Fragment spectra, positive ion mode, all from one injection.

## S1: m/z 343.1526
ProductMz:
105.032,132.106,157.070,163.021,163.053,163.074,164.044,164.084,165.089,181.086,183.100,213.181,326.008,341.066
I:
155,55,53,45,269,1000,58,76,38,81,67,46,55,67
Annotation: Likely Di(propylene glycol) dibenzoate, CC(COCC(C)OC(=O)c1ccccc1)OC(=O)c1ccccc1 (C20H22O5, [M+H]+). Confidence 0.83. Elutes at 1.5 min.
Fragment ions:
- 105.032 C7H5O+ benzoyl
- 163.053 C13H7+
- 163.074 C10H11O2+ (*CC(C)OC(=O)c1ccccc1)
- 181.086 C10H13O3+ (*OCC(C)OC(=O)c1ccccc1)
- 183.100 C10H15O3+
Structure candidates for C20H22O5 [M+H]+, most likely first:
- Di(propylene glycol) dibenzoate, CC(COCC(C)OC(=O)c1ccccc1)OC(=O)c1ccccc1 83%
- 2-(2-benzoyloxypropoxy)propyl benzoate, CC(COC(=O)c1ccccc1)OCC(C)OC(=O)c1ccccc1 3%
- other 14%

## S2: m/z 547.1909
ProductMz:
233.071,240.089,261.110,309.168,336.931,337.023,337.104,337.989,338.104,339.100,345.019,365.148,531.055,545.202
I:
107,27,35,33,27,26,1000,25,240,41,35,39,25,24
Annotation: Tentative formulas, best first: C26H31N2O11+ (80% of fragment height). Elutes at 1.5 min.

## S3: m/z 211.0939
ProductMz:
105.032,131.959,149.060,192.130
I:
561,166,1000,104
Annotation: Ion formula probably C11H15O4+. Confidence 0.62. Elutes at 1.6 min.
Fragment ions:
- 105.032 C7H5O+
- 149.060 C9H9O2+
Structure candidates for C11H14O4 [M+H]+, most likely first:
- 2-(2-Hydroxyethoxy)ethyl benzoate, O=C(OCCOCCO)c1ccccc1 48%
- other 52%

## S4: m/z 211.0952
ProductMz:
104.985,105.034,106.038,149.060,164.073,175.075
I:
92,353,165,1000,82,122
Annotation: Likely 2-(2-Hydroxyethoxy)ethyl benzoate, O=C(OCCOCCO)c1ccccc1 (C11H14O4, [M+H]+). Likely class: Benzene and substituted derivatives. Confidence 0.74. Elutes at 1.7 min.
Fragment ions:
- 105.034 C7H5O+ benzoyl
- 149.060 C9H9O2+ (*CCOC(=O)c1ccccc1)
- 175.075 C11H11O2+
Structure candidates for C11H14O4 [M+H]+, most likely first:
- 2-(2-Hydroxyethoxy)ethyl benzoate, O=C(OCCOCCO)c1ccccc1 74%
- other 26%

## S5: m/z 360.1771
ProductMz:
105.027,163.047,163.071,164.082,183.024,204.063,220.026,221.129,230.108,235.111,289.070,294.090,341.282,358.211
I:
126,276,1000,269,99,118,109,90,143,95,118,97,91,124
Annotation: Ion formula probably C20H26NO5+. This scan alone may not settle the call. Much of the strong signal is not assigned to this ion. Elutes at 1.7 min.

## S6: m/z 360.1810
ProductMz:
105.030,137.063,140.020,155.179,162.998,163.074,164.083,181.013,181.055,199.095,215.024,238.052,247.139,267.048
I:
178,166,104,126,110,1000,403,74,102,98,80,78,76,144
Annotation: [M+NH4]+ of C20H22O5; a weak lead is Di(propylene glycol) dibenzoate, CC(COCC(C)OC(=O)c1ccccc1)OC(=O)c1ccccc1 or something close to it. This scan alone may not settle the call. Confidence 0.60. Elutes at 1.7 min.
Fragment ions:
- 163.074 C10H11O2+
- 181.013 C8H5O5+
- 199.095 C10H15O4+
Structure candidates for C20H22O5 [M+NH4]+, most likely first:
- Di(propylene glycol) dibenzoate, CC(COCC(C)OC(=O)c1ccccc1)OC(=O)c1ccccc1 26%
- 2-(2-benzoyloxypropoxy)propyl benzoate, CC(COC(=O)c1ccccc1)OCC(C)OC(=O)c1ccccc1 9%
- 2-(1-benzoyloxypropan-2-yloxy)propyl benzoate, CC(COC(=O)c1ccccc1)OC(C)COC(=O)c1ccccc1 8%
- 3-(3-benzoyloxypropoxy)propyl benzoate, O=C(OCCCOCCCOC(=O)c1ccccc1)c1ccccc1 6%
- other 51%

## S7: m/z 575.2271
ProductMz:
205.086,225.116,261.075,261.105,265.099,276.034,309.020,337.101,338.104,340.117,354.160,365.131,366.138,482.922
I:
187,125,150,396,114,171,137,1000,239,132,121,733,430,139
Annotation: Ion formula probably C31H36NaO9+. This scan alone may not settle the call. Much of the strong signal is not assigned to this ion. Elutes at 1.7 min.

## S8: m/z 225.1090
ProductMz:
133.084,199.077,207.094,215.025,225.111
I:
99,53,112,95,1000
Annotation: Ion formula probably C10H18NaO4+. This scan alone may not settle the call. Elutes at 1.7 min.

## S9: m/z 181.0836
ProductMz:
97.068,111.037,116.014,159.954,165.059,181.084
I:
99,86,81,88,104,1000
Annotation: Ion formula probably C8H14NaO3+. This ion alone may not settle the call. Elutes at 1.7 min.

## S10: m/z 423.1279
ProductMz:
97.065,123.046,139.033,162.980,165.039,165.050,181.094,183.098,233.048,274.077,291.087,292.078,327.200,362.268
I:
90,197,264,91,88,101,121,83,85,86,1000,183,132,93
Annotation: C20H23O10+; most likely C20H22O10 as [M+H]+. No structure assigned. Confidence 0.80. Elutes at 1.7 min.
Fragment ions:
- 97.065 C6H9O+
- 123.046 C7H7O2+
- 165.039 C5H9O6+
- 233.048 C5H13O10+
- 291.087 C15H15O6+
Structure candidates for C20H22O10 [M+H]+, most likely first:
- OCC1OC(Oc2cc(O)c3c(c2)OC(c2ccc(O)c(O)c2)C(O)C3)C(O)C1O 14%
- Oc1ccc(C2Oc3cc(OC4OCC(O)C(O)C4O)cc(O)c3CC2O)cc1O 6%
- other 80%

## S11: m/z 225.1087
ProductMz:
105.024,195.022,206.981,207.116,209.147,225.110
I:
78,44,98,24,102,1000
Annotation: Ion formula probably C10H18NaO4+. This scan alone may not settle the call. Elutes at 1.8 min.

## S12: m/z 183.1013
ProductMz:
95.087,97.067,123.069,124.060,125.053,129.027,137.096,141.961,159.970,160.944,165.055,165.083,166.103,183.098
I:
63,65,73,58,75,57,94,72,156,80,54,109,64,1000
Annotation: Losses from the precursor: CH2O2 to 137.096. Fragments with one fitting formula: 95.087 C7H11+. Elutes at 1.8 min.

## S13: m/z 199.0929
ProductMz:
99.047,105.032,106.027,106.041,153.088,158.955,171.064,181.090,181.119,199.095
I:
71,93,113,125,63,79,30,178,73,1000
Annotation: Losses from the precursor: C2H4 to 171.064, CH2O2 to 153.088. Elutes at 1.8 min.

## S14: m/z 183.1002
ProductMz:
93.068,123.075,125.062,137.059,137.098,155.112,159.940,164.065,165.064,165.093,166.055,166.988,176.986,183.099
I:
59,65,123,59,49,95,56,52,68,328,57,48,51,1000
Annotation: Ion formula probably C10H15O3+. Elutes at 1.9 min.

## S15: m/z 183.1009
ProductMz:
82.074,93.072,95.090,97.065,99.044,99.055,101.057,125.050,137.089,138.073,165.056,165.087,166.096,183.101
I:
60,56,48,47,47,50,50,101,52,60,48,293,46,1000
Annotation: Ion formula C10H15O3+; adduct and structure open. This scan alone may not settle the call. Elutes at 1.9 min.

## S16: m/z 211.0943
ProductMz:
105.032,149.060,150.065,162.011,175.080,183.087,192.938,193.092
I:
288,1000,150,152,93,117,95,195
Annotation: Likely 2-(2-Hydroxyethoxy)ethyl benzoate, O=C(OCCOCCO)c1ccccc1 (C11H14O4, [M+H]+). Likely class: Benzene and substituted derivatives. This scan alone may not settle the call. Confidence 0.71. Elutes at 2.0 min.
Fragment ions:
- 105.032 C7H5O+ benzoyl
- 149.060 C9H9O2+ (*CCOC(=O)c1ccccc1)
Structure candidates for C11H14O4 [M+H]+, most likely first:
- 2-(2-Hydroxyethoxy)ethyl benzoate, O=C(OCCOCCO)c1ccccc1 71%
- other 29%

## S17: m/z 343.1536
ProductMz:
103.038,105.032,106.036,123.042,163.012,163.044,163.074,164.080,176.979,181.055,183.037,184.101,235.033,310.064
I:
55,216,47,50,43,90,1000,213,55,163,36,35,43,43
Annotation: Tentatively Di(propylene glycol) dibenzoate, CC(COCC(C)OC(=O)c1ccccc1)OC(=O)c1ccccc1 (C20H22O5, [M+H]+). This scan alone may not settle the call. Confidence 0.59. Elutes at 2.0 min.
Fragment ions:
- 103.038 C4H7O3+
- 105.032 C7H5O+
- 163.074 C10H11O2+
Structure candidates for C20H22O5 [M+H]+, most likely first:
- Di(propylene glycol) dibenzoate, CC(COCC(C)OC(=O)c1ccccc1)OC(=O)c1ccccc1 59%
- 3-(3-benzoyloxypropoxy)propyl benzoate, O=C(OCCCOCCCOC(=O)c1ccccc1)c1ccccc1 6%
- 2-(2-benzoyloxypropoxy)propyl benzoate, CC(COC(=O)c1ccccc1)OCC(C)OC(=O)c1ccccc1 5%
- other 30%

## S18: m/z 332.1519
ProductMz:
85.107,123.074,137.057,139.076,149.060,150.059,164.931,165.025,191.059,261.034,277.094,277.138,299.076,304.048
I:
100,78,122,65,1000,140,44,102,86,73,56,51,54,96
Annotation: Ion formula probably C18H22NO5+. This scan alone may not settle the call. Confidence 0.84. Elutes at 2.0 min.
Fragment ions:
- 139.076 C8H11O2+
- 149.060 C9H9O2+
Structure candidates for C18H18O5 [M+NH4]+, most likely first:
- Diethylene glycol dibenzoate, O=C(OCCOCCOC(=O)c1ccccc1)c1ccccc1 29%
- other 71%

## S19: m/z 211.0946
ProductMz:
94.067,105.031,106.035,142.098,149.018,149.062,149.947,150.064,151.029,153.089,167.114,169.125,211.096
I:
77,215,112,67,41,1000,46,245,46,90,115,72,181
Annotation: Ion formula C11H15O4+; adduct and structure open. This scan alone may not settle the call. Much of the strong signal is not assigned to this ion. Elutes at 2.0 min.

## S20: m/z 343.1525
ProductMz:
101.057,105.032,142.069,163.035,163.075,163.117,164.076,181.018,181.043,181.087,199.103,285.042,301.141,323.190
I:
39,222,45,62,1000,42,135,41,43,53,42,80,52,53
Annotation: Tentatively Di(propylene glycol) dibenzoate, CC(COCC(C)OC(=O)c1ccccc1)OC(=O)c1ccccc1 (C20H22O5, [M+H]+). Likely class: Benzene and substituted derivatives. This scan alone may not settle the call. Confidence 0.56. Elutes at 2.1 min.
Fragment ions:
- 105.032 C7H5O+
- 163.075 C10H11O2+
- 181.087 C10H13O3+
- 301.141 C18H21O4+
Structure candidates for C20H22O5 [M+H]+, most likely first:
- Di(propylene glycol) dibenzoate, CC(COCC(C)OC(=O)c1ccccc1)OC(=O)c1ccccc1 56%
- 2-(2-benzoyloxypropoxy)propyl benzoate, CC(COC(=O)c1ccccc1)OCC(C)OC(=O)c1ccccc1 10%
- 3-(3-benzoyloxypropoxy)propyl benzoate, O=C(OCCCOCCCOC(=O)c1ccccc1)c1ccccc1 9%
- 2-(1-benzoyloxypropan-2-yloxy)propyl benzoate, CC(COC(=O)c1ccccc1)OC(C)COC(=O)c1ccccc1 8%
- other 17%

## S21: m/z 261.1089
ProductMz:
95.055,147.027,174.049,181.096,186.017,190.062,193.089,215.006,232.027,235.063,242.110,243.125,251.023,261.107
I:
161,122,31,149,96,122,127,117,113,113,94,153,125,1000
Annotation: Ion formula probably C13H18NaO4+. This ion alone may not settle the call. Elutes at 2.1 min.

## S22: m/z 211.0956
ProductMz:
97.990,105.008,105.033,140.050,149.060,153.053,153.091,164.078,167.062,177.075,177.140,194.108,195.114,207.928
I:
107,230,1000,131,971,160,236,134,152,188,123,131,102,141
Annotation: C11H15O4+; most likely C11H14O4 as [M+H]+. No structure assigned. Confidence 0.73. Elutes at 2.1 min.
Fragment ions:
- 105.033 C7H5O+
- 149.060 C9H9O2+
- 153.053 C8H9O3+
- 153.091 C9H13O2+
Structure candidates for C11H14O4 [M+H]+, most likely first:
- 2-(2-Hydroxyethoxy)ethyl benzoate, O=C(OCCOCCO)c1ccccc1 46%
- 2-(methoxymethoxy)ethyl benzoate, COCOCCOC(=O)c1ccccc1 7%
- other 47%

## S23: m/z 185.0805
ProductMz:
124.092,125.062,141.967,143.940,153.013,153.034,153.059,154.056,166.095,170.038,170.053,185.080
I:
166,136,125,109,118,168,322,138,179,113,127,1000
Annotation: Ion formula C9H13O4+; adduct and structure open. This scan alone may not settle the call. Much of the strong signal is not assigned to this ion. Elutes at 2.1 min.

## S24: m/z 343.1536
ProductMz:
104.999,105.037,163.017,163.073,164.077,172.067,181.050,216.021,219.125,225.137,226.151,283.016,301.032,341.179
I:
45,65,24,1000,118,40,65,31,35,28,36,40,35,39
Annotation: Ion formula C20H23O5+; adduct and structure open. This scan alone may not settle the call. Much of the strong signal is not assigned to this ion. Elutes at 2.1 min.

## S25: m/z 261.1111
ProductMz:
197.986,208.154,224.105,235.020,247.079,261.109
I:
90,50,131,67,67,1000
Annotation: Ion formula probably C13H18NaO4+. This ion alone may not settle the call. Elutes at 2.1 min.

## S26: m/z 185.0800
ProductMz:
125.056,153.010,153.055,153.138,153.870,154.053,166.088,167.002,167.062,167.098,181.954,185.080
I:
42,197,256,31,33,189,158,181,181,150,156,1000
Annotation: Ion formula probably C9H13O4+. This scan alone may not settle the call. Elutes at 2.1 min.

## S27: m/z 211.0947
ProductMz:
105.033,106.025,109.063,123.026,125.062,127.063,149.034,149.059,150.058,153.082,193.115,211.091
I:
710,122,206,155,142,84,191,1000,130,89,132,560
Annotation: Tentative formulas, best first: C11H15O4+ (51% of fragment height). Elutes at 2.1 min.

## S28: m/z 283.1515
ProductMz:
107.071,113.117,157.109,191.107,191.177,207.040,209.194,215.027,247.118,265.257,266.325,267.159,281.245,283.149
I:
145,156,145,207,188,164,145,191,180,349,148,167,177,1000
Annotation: No annotation. Elutes at 2.2 min.

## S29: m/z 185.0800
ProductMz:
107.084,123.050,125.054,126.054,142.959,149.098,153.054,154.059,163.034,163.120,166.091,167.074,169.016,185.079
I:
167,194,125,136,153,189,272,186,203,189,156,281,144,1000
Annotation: Ion formula C9H13O4+; adduct and structure open. This scan alone may not settle the call. Much of the strong signal is not assigned to this ion. Elutes at 2.2 min.

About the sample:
Source given for the study: environmental samples
Acquired on: maXis
Study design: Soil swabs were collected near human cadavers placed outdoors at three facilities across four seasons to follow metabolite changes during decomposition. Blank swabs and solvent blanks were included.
Setting: temperate forest facility
Method: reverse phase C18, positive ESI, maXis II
Treatment: cadaver decomposition
Material: soil swab near human cadaver
Title: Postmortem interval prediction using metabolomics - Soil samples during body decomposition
